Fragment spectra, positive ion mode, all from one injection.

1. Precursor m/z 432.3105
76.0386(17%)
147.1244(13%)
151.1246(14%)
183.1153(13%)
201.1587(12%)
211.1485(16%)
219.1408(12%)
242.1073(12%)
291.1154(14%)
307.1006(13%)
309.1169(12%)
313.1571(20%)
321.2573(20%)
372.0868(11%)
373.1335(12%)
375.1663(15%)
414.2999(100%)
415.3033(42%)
The ion is C26H42NO4+. tR 253 s.

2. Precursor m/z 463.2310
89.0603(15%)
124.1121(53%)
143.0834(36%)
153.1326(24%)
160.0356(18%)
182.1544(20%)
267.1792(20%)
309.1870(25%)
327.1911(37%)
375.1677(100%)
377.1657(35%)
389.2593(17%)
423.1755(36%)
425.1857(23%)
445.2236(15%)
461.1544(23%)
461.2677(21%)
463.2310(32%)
By mass alone: 124.1121 C8H14N+, 89.0603 C4H9O2+. Possible markers: 89.0603 (polyethylene glycol unit). tR 254 s.

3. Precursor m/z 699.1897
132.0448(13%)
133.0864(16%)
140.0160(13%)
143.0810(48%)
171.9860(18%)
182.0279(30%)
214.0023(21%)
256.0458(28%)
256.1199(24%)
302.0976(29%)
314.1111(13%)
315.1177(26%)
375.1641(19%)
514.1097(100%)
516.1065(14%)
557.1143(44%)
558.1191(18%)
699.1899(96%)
By mass alone: 143.0810 C6H11N2O2+, 133.0864 C6H13O3+. Possible markers: 133.0864 (polyethylene glycol unit). tR 254 s.

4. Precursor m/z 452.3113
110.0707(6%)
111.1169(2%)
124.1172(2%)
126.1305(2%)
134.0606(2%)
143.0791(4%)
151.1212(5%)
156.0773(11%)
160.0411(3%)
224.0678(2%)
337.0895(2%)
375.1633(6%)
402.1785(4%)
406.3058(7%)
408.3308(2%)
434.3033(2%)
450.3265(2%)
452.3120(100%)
Ion formula probably C24H42N3O5+. tR 258 s.

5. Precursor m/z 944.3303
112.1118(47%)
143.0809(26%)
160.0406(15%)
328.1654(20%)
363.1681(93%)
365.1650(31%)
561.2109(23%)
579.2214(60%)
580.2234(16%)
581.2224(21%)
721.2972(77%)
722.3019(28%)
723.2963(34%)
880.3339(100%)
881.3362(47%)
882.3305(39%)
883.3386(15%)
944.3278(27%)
By mass alone: 143.0809 C6H11N2O2+, 112.1118 C7H14N+. tR 259 s.

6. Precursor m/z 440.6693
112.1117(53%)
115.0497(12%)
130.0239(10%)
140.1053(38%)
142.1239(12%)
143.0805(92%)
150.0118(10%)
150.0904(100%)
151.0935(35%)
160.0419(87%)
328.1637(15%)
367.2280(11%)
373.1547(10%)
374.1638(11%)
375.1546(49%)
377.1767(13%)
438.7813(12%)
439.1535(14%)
By mass alone: 143.0805 C6H11N2O2+, 115.0497 C4H7N2O2+, 112.1117 C7H14N+. tR 259 s.

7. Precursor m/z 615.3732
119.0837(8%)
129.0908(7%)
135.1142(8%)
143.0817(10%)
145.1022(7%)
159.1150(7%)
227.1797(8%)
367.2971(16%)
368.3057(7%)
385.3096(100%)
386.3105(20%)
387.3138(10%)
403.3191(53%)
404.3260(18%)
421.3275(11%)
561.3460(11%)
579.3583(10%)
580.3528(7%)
Likely formula C32H54O11 ([M+H]+, ion C32H55O11+). Class: Steroids and steroid derivatives. This scan alone may not settle the call. tR 259 s.
Peak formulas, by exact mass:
  404.3260 C26H44O3+•
  403.3191 C26H43O3+
  385.3096 C26H41O2+
  227.1797 C17H23+
  129.0908 C7H13O2+

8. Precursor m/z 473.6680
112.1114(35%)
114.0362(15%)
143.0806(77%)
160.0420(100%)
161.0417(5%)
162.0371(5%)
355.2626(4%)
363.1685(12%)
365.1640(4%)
By mass alone: 143.0806 C6H11N2O2+, 112.1114 C7H14N+. tR 260 s.

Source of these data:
Organism: Homo sapiens
Mass spectrometer: maXis
Study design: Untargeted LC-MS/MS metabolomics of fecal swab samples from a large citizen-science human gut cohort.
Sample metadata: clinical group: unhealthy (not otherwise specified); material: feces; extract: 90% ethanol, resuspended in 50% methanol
Dataset: AmericanGut3K dataset
